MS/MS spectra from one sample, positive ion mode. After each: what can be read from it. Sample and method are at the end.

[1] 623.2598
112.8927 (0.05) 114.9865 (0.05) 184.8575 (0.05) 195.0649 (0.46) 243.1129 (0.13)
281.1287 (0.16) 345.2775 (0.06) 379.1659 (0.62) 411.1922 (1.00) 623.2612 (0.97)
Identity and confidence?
Likely formula C33H38N2O10 ([M+H]+, ion C33H39N2O10+). RT = 6.7 min

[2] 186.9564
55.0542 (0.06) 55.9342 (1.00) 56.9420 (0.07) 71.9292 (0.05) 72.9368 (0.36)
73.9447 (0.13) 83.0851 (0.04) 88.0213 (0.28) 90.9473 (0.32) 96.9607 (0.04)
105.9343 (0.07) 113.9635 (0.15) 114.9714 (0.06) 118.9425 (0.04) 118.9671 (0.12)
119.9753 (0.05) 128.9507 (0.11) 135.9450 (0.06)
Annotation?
Reads as inorganic or metal-containing ion. RT = 6.5 min

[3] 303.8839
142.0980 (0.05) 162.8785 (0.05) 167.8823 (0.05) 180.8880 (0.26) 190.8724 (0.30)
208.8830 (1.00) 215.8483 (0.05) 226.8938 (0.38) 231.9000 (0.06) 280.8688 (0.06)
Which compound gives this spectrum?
Reads as inorganic or metal-containing ion. RT = 6.9 min

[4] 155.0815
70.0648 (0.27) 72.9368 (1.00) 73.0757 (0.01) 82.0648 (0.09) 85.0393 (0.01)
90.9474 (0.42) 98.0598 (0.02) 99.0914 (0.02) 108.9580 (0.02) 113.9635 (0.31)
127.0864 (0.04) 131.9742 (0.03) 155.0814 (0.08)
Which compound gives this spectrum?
Tentative composition C7H11N2O2+. Some main peaks are unassigned, so the spectrum may be mixed. RT = 7.4 min

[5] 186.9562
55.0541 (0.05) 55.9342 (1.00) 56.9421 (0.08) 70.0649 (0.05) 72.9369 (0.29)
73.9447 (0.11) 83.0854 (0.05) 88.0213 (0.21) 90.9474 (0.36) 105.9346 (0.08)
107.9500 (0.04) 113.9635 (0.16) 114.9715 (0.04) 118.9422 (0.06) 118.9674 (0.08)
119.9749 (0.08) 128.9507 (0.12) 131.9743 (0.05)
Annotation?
Reads as inorganic or metal-containing ion. RT = 6.9 min

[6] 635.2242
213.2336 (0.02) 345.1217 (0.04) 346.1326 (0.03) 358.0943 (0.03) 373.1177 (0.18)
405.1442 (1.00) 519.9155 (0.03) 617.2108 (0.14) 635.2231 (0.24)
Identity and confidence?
Precursor loses H2O to 617.2108. Candidate ion formulas, none certain: C33H35N2O11+ 0.48. RT = 6.7 min

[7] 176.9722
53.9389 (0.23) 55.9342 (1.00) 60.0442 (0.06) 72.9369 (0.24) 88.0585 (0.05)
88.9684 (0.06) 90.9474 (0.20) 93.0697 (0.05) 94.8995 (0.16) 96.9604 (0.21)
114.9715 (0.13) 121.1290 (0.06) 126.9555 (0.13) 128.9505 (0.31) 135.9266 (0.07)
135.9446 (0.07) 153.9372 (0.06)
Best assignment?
Reads as inorganic or metal-containing ion. RT = 7.8 min

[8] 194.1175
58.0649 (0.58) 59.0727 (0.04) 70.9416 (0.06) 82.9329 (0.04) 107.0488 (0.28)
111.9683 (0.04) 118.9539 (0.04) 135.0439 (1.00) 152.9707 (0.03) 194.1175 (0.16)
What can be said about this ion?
Tentatively (4-carboxyphenyl)methyl-trimethylazanium, C[N+](C)(C)Cc1ccc(C(=O)O)cc1 or a related isomer (C11H16NO2, [M]+). RT = 7.6 min.
Structure candidates for C11H16NO2 [M]+, most likely first: (4-carboxyphenyl)methyl-trimethylazanium, C[N+](C)(C)Cc1ccc(C(=O)O)cc1, p=0.35; (3-carboxyphenyl)methyl-trimethylazanium, C[N+](C)(C)Cc1cccc(C(=O)O)c1, p=0.06; none of these, p=0.59
Annotated peaks: 58.0649 = C3H8N+; 107.0488 = C7H7O+; 135.0439 = C8H7O2+; 194.1175 = precursor

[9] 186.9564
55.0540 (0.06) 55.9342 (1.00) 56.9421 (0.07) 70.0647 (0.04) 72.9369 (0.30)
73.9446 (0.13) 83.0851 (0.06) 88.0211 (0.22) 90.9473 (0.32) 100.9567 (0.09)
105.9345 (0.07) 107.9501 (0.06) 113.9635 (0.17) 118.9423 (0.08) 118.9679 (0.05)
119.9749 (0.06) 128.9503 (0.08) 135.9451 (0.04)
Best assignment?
Reads as inorganic or metal-containing ion. RT = 7.8 min

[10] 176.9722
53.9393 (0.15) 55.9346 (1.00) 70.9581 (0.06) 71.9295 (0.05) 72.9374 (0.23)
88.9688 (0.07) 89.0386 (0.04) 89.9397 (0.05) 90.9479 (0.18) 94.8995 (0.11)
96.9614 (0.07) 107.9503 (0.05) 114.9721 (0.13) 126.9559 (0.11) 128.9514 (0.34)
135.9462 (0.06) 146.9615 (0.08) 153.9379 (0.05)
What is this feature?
Reads as inorganic or metal-containing ion. RT = 6.8 min

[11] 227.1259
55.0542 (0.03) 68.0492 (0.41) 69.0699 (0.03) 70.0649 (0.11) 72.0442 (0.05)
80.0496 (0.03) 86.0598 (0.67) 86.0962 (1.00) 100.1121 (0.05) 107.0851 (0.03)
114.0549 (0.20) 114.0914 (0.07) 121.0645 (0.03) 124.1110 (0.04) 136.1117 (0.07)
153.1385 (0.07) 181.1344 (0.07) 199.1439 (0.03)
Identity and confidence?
Small ions: 153.1385 C9H17N2+, 136.1117 C9H14N+, 86.0962 C5H12N+, 70.0649 C4H8N+, 68.0492 C4H6N+. Commonly read as 86.0962 (leucine or isoleucine immonium), though other structures fit. RT = 7.2 min

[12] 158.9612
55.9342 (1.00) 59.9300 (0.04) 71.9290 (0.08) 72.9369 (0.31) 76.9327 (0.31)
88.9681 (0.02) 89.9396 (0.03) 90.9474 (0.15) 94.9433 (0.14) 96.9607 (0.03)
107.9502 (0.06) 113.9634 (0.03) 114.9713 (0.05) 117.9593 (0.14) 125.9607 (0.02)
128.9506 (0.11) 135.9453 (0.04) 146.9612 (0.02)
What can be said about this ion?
Reads as inorganic or metal-containing ion. RT = 6.9 min

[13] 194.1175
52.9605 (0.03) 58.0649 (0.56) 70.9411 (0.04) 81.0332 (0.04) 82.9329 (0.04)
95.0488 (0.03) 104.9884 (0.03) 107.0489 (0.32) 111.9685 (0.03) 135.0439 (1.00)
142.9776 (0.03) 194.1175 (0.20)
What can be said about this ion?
Tentatively (4-carboxyphenyl)methyl-trimethylazanium, C[N+](C)(C)Cc1ccc(C(=O)O)cc1 or a related isomer (C11H16NO2, [M]+). RT = 6.8 min.
Structure candidates for C11H16NO2 [M]+, most likely first: (4-carboxyphenyl)methyl-trimethylazanium, C[N+](C)(C)Cc1ccc(C(=O)O)cc1, p=0.35; (3-carboxyphenyl)methyl-trimethylazanium, C[N+](C)(C)Cc1cccc(C(=O)O)c1, p=0.06; none of these, p=0.59
Annotated peaks: 58.0649 = C3H8N+; 107.0489 = C7H7O+; 135.0439 = C8H7O2+; 194.1175 = precursor

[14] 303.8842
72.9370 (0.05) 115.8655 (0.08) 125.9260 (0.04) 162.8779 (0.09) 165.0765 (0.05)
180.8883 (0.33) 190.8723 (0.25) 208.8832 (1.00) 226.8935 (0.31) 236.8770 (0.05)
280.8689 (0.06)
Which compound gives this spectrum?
Reads as inorganic or metal-containing ion. RT = 7.7 min

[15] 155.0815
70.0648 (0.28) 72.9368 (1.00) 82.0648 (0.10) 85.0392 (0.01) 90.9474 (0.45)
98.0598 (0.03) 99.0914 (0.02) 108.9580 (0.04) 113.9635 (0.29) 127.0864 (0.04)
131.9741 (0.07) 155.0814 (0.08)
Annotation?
Tentative composition C7H11N2O2+. Some main peaks are unassigned, so the spectrum may be mixed. RT = 6.7 min

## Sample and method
Mass spectrometer: Orbitrap ID-X
Run type: standard
Method: Orbitrap ID-X LC-MS/MS
Data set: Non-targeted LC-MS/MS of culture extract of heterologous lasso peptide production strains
